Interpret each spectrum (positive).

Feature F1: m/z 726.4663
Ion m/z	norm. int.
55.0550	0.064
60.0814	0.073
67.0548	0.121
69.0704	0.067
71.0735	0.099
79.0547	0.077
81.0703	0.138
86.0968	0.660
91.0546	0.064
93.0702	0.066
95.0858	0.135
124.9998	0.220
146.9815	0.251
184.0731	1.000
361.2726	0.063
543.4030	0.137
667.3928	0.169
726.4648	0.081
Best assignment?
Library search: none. Formula: undetermined. Losses from the precursor: C3H9N to 667.3928. Small ions: 95.0858 C7H11+, 93.0702 C7H9+, 91.0546 C7H7+, 86.0968 C5H12N+, 81.0703 C6H9+, 79.0547 C6H7+, 69.0704 C5H9+, 67.0548 C5H7+, 60.0814 C3H10N+, 55.0550 C4H7+. tR 3.3 min.

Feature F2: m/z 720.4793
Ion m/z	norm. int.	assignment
60.0814	0.058	C3H10N+
71.0735	0.032
86.0968	0.302	C5H12N+
98.9845	0.029
104.1073	0.021
124.9998	0.200	C2H6O4P+
184.0731	1.000	C5H15NO4P+
185.0767	0.057
Best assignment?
Ion formula probably C37H71NO10P+. Class: Glycerophospholipids. tR 3.3 min.

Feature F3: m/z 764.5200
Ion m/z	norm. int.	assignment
57.0705	0.073	C4H9+
60.0814	0.064	C3H10N+
67.0548	0.089	C5H7+
79.0546	0.064	C6H7+
81.0703	0.068	C6H9+
86.0968	0.333	C5H12N+
87.0999	0.064
91.0545	0.097	C7H7+
93.0701	0.050	C7H9+
95.0858	0.061	C7H11+
105.0701	0.046	C8H9+
124.9997	0.224	C2H6O4P+
184.0731	1.000	C5H15NO4P+
185.0767	0.223
186.0775	0.114
623.5012	0.186
624.5045	0.088
625.5148	0.046
What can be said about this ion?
Ion formula probably C43H75NO8P+. Class: Glycerophospholipids. tR 3.3 min.

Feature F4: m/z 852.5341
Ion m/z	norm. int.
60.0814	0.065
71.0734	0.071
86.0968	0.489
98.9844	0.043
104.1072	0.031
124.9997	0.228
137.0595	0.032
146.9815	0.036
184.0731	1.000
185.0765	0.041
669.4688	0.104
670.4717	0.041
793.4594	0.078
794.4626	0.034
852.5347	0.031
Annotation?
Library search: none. Formula: undetermined. Small ions: 86.0968 C5H12N+, 60.0814 C3H10N+. tR 3.3 min.

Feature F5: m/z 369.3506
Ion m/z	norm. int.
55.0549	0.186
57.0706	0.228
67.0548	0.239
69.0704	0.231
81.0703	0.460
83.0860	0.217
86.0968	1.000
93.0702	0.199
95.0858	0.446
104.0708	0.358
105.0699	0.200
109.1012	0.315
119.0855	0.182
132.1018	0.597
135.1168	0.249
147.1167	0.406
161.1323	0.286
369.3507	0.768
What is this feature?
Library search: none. Formula: undetermined. Small ions: 161.1323 C12H17+, 147.1167 C11H15+, 135.1168 C10H15+, 119.0855 C9H11+, 109.1012 C8H13+, 105.0699 C8H9+, 104.0708 C4H10NO2+, 95.0858 C7H11+, 93.0702 C7H9+, 86.0968 C5H12N+, 83.0860 C6H11+, 81.0703 C6H9+, 69.0704 C5H9+, 67.0548 C5H7+, 57.0706 C4H9+, 55.0549 C4H7+. tR 3.4 min.

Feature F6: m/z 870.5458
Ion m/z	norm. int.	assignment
71.0734	0.036
86.0968	0.325	C5H12N+
98.9844	0.038
104.1072	0.030
124.9997	0.223	C2H6O4P+
184.0730	1.000	C5H15NO4P+
185.0766	0.046
What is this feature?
Ion formula probably C46H81NO12P+. Class: Glycerophospholipids. tR 3.3 min.
Ranked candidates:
- CCCCCC(O)C=CC1C(=O)CC(O)C1CCCCCCC(=O)OC(COC(=O)CCCCCCCCc1oc(CCC)c(C)c1C)COP(=O)(O)OCC[N+](C)(C)C as [M+H]+, p=0.15
- CCCCCC(O)C=CC1C(=O)CC(O)C1CCCCCCC(=O)OCC(COP(=O)(O)OCC[N+](C)(C)C)OC(=O)CCCCCCCCc1oc(CCC)c(C)c1C as [M+H]+, p=0.08
- CCC=CCC(C=CC1C2CC(OO2)C1CC=CCCCC(=O)OC(COC(=O)CCCCCCCC=CCCCCCCCC)COP(=O)([O-])OCC[N+](C)(C)C)OO as [M+H]+, p=0.03
- not listed, p=0.74

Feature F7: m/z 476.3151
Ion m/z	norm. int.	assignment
67.0548	0.126	C5H7+
79.0547	0.116	C6H7+
81.0703	0.111	C6H9+
91.0545	0.124	C7H7+
93.0702	0.107	C7H9+
95.0858	0.090	C7H11+
105.0701	0.096	C8H9+
120.0808	1.000	C8H10N+
121.0842	0.080
126.0219	0.117
131.0854	0.083	C10H11+
137.0596	0.248	C8H9O2+
145.1010	0.077	C11H13+
151.0752	0.092	C9H11O2+
166.0861	0.426	C9H12NO2+
311.2364	0.067	C22H31O+
417.3728	0.077
476.3175	0.069	C31H42NO3+ (precursor)
Best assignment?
Tentatively the lipid FA 22:6 amide of phenylalanine (C31H41NO3, [M+H]+). tR 3.3 min.

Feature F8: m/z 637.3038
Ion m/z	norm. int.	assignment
57.0706	0.650	C4H9+
83.0495	0.831	C5H7O+
91.0546	0.147	C7H7+
119.0854	0.097	C9H11+
141.0698	0.116	C11H9+
147.1166	0.549	C11H15+
151.0153	0.112	C4H8O4P+
175.0152	0.132	C6H8O4P+
184.0731	0.196	C9H12O4+•
239.0461	0.150
337.0227	0.921	C11H15O8P2+
338.0256	0.100
393.0850	0.244	C15H23O8P2+
469.1168	0.130	C21H27O8P2+
525.1797	0.226	C25H35O8P2+
581.2417	1.000	C29H43O8P2+
582.2449	0.288
637.3042	0.491	C33H51O8P2+ (precursor)
Which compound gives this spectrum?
Ion formula probably C33H51O8P2+. tR 3.3 min.

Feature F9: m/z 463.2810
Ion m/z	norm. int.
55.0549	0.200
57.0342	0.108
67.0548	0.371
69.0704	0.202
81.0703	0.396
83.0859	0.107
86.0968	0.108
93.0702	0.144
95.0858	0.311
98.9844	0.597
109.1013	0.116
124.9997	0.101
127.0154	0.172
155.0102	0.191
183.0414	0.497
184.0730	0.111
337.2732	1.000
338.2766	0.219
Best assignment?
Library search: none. Formula: undetermined. Small ions: 109.1013 C8H13+, 95.0858 C7H11+, 93.0702 C7H9+, 86.0968 C5H12N+, 83.0859 C6H11+, 81.0703 C6H9+, 69.0704 C5H9+, 67.0548 C5H7+, 57.0342 C3H5O+, 55.0549 C4H7+. tR 3.4 min.

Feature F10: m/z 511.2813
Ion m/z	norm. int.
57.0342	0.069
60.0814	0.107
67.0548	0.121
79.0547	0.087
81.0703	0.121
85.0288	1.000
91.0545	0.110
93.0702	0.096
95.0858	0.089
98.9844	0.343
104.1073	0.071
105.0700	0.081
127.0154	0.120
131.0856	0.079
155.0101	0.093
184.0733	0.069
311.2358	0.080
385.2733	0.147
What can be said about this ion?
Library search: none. Formula: undetermined. Small ions: 131.0856 C10H11+, 105.0700 C8H9+, 104.1073 C5H14NO+, 95.0858 C7H11+, 93.0702 C7H9+, 91.0545 C7H7+, 85.0288 C4H5O2+, 81.0703 C6H9+, 79.0547 C6H7+, 67.0548 C5H7+, 60.0814 C3H10N+, 57.0342 C3H5O+. Often a marker: 85.0288 (the acylcarnitine marker); isomers are possible. tR 3.3 min.

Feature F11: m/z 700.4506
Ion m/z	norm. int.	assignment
55.0549	0.059	C4H7+
57.0706	0.161	C4H9+
67.0548	0.331	C5H7+
71.0734	0.185
71.0861	0.085	C5H11+
81.0703	0.141	C6H9+
85.1016	0.060	C6H13+
86.0968	1.000	C5H12N+
95.0859	0.114	C7H11+
109.1013	0.236	C8H13+
124.9997	0.170
146.9815	0.562	C2H5NaO4P+
184.0731	0.649
517.3854	0.468	C30H54NaO5+
518.3895	0.156
641.3774	0.812	C32H59NaO9P+
642.3804	0.267
700.4515	0.345	C35H68NNaO9P+ (precursor)
What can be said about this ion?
Likely the lipid PC 27:1;O (C35H68NO9P, [M+Na]+). tR 3.2 min.

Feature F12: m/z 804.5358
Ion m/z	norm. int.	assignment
60.0814	0.069	C3H10N+
71.0734	0.035
86.0968	0.344	C5H12N+
98.9844	0.040	H4O4P+
104.1072	0.030
124.9997	0.235	C2H6O4P+
184.0731	1.000	C5H15NO4P+
185.0767	0.050
804.5400	0.021	C42H79NO11P+ (precursor)
Best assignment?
[M+H]+ of C42H78NO11P; a weak lead is CCCCCCCCCCCCCC(=O)OCC(COP(=O)([O-])OCC[N+](C)(C)C)OC(=O)CCCC=CCC1C(O)CC(O)C1C=CC(O)CCCCC or something close to it. Class: Glycerophospholipids. This ion alone may not settle the call. tR 3.3 min.

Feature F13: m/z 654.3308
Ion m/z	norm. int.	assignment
57.0705	1.000	C4H9+
67.0548	0.429	C5H7+
71.0861	0.292	C5H11+
79.0546	0.269	C6H7+
81.0703	0.397	C6H9+
83.0495	0.786	C5H7O+
86.0968	0.313
91.0545	0.638	C7H7+
95.0858	0.278	C7H11+
105.0701	0.326	C8H9+
147.1165	0.567	C11H15+
184.0730	0.909	C5H15NO4P+
337.0229	0.835	C11H15O8P2+
393.0849	0.405	C15H23O8P2+
525.1787	0.319	C25H35O8P2+
581.2406	0.590
637.3032	0.948	C33H51O8P2+
638.3074	0.338
Best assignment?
Ion formula probably C33H54NO8P2+. This scan alone may not settle the call. tR 3.3 min.

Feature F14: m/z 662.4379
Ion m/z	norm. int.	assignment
55.0549	0.136	C4H7+
60.0814	0.068	C3H10N+
67.0548	0.261	C5H7+
69.0704	0.209	C5H9+
79.0547	0.087	C6H7+
81.0703	0.419	C6H9+
83.0859	0.120	C6H11+
86.0968	0.326	C5H12N+
93.0702	0.093	C7H9+
95.0858	0.423	C7H11+
97.1014	0.067	C7H13+
124.9998	0.218	C2H6O4P+
184.0731	1.000	C5H15NO4P+
208.1693	0.069	C13H22NO+
521.4195	0.687	C32H57O5+
522.4232	0.222
523.4335	0.076
644.4279	0.066	C34H63NO8P+
Annotation?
Ion formula probably C34H65NO9P+. tR 3.2 min.

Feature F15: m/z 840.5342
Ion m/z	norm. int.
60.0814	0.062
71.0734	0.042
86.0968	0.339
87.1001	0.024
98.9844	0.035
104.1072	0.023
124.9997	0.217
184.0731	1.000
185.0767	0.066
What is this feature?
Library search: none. Formula: undetermined. Small ions: 86.0968 C5H12N+, 60.0814 C3H10N+. tR 3.3 min.

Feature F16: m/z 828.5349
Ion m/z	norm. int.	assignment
60.0814	0.065	C3H10N+
71.0735	0.034
86.0968	0.343	C5H12N+
98.9845	0.038
104.1072	0.027
124.9998	0.225	C2H6O4P+
184.0731	1.000	C5H15NO4P+
185.0767	0.047
828.5340	0.021	C44H79NO11P+ (precursor)
Identity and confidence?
Ion formula probably C44H79NO11P+. Class: Glycerophospholipids. tR 3.3 min.

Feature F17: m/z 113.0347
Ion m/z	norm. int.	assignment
59.0499	0.019
68.0500	0.074
69.0341	0.020
69.0705	0.032
70.0293	0.369	C3H4NO+
70.0657	0.051
71.0326	0.013
79.0547	0.014
86.0606	0.015
86.0716	0.033
87.0445	0.030
88.0046	0.018
89.0022	0.019
95.0244	0.040	C4H3N2O+
96.0083	0.221	C4H2NO2+
96.0811	0.017
111.0555	0.016
113.0346	1.000	C4H5N2O2+ (precursor)
Annotation?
[M+H]+ of C4H4N2O2; best candidate, uncertain: Uracil, O=c1cc[nH]c(=O)[nH]1. tR 3.2 min.
Ranked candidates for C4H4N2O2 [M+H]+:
- Uracil, O=c1cc[nH]c(=O)[nH]1, p=0.55
- not listed, p=0.45

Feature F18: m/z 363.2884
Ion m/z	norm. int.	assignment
55.0549	0.042	C4H7+
67.0548	0.078	C5H7+
69.0704	0.085	C5H9+
79.0546	0.053	C6H7+
81.0703	0.122	C6H9+
91.0545	0.047	C7H7+
93.0702	0.070	C7H9+
95.0858	0.115	C7H11+
107.0856	0.046	C8H11+
109.0649	0.112	C7H9O+
109.1012	0.048	C8H13+
119.0856	0.047	C9H11+
123.0804	0.466	C8H11O+
135.0802	0.042	C9H11O+
179.1427	0.426	C12H19O+
180.1460	0.045
307.2256	0.047	C19H31O3+
363.2883	1.000	C23H39O3+ (precursor)
What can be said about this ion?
[M+H]+ of C23H38O3; a weak lead is methyl 11-(3,4-dimethyl-5-pentylfuran-2-yl)undec-10-enoate, CCCCCc1oc(C=CCCCCCCCCC(=O)OC)c(C)c1C or something close to it. Class: Fatty Acyls. tR 3.3 min.
Ranked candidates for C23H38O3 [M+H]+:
- methyl 11-(3,4-dimethyl-5-pentylfuran-2-yl)undec-10-enoate, CCCCCc1oc(C=CCCCCCCCCC(=O)OC)c(C)c1C, p=0.56
- not listed, p=0.44

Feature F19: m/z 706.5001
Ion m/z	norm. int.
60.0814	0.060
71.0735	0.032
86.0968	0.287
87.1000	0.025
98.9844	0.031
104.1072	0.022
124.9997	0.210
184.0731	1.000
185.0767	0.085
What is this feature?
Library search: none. Formula: undetermined. Small ions: 86.0968 C5H12N+, 60.0814 C3H10N+. tR 3.4 min.

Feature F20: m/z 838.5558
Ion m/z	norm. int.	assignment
60.0814	0.059	C3H10N+
71.0734	0.041
86.0967	0.330	C5H12N+
98.9844	0.037
104.1072	0.028
124.9997	0.224
184.0730	1.000
185.0765	0.055
Which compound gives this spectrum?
Ion formula probably C44H82NNaO10P+. Class: Glycerophospholipids. This ion alone may not settle the call. tR 3.3 min.

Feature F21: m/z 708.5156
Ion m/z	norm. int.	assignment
60.0814	0.064	C3H10N+
71.0735	0.029
86.0968	0.319	C5H12N+
98.9844	0.031
104.1072	0.022
124.9998	0.208	C2H6O4P+
184.0731	1.000	C5H15NO4P+
185.0766	0.057
What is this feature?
Ion formula probably C37H75NO9P+. Class: Glycerophospholipids. tR 3.3 min.
Ranked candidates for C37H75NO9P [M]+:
- CCCCCCCCCCCCCCCC(=O)OCC(COP(=O)(O)OCC[N+](C)(C)C)OC(=O)CCCCCCCCCCCOC, p=0.09
- not listed, p=0.91

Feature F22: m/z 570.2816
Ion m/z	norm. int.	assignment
60.0814	0.115	C3H10N+
67.0548	0.096	C5H7+
79.0547	0.094	C6H7+
81.0704	0.082	C6H9+
84.0812	0.167	C5H10N+
86.0968	0.593	C5H12N+
88.0396	0.179	C3H6NO2+
91.0545	0.109	C7H7+
93.0702	0.069	C7H9+
98.9845	0.163	H4O4P+
104.1072	0.481	C5H14NO+
105.0700	0.070	C8H9+
106.0500	0.109	C3H8NO3+
124.9998	0.265	C2H6O4P+
184.0732	1.000	C5H15NO4P+
185.0766	0.093
385.2733	0.164
568.3376	0.071
What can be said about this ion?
Tentatively the lipid LPS 22:6 (C28H44NO9P, [M+H]+). This scan alone may not settle the call. tR 3.2 min.

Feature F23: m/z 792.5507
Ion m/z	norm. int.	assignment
57.0705	0.109	C4H9+
60.0814	0.068	C3H10N+
67.0548	0.131	C5H7+
71.0860	0.067	C5H11+
79.0547	0.102	C6H7+
81.0703	0.104	C6H9+
86.0968	0.336	C5H12N+
91.0545	0.142	C7H7+
93.0702	0.066	C7H9+
95.0857	0.098	C7H11+
105.0701	0.067	C8H9+
124.9997	0.214	C2H6O4P+
131.0857	0.053	C10H11+
184.0731	1.000	C5H15NO4P+
185.0768	0.131
186.0776	0.066
651.5330	0.291
652.5366	0.118
Best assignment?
Ion formula probably C45H79NO8P+. Class: Glycerophospholipids. tR 3.4 min.

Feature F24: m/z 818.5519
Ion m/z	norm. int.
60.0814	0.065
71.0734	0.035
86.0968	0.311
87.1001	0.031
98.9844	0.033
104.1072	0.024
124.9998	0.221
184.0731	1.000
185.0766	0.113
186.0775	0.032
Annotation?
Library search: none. Formula: undetermined. Small ions: 86.0968 C5H12N+, 60.0814 C3H10N+. tR 3.4 min.

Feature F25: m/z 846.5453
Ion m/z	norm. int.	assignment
60.0814	0.055	C3H10N+
71.0734	0.036
86.0968	0.327	C5H12N+
98.9844	0.031
104.1072	0.024
124.9997	0.224	C2H6O4P+
184.0730	1.000	C5H15NO4P+
185.0767	0.054
What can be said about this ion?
Tentatively the lipid PC 36:4;O4 (C44H80NO12P, [M+H]+). tR 3.4 min.

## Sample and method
Sample origin: Mus musculus
Acquired on: Q Exactive Plus
Preparation in this study: Tissue homogenised in water, extracted with 50% methanol then 3:1 dichloromethane:methanol, pooled; Kinetex C8 UHPLC, Q Exactive Plus, positive mode data-dependent MS/MS.
This injection: time: 17 days after infection; treatment: infected, vehicle (water); method: C8 column, positive mode, Q Exactive Plus; material: liver; strain: C3H/HeJ; health: acute Chagas disease
Title: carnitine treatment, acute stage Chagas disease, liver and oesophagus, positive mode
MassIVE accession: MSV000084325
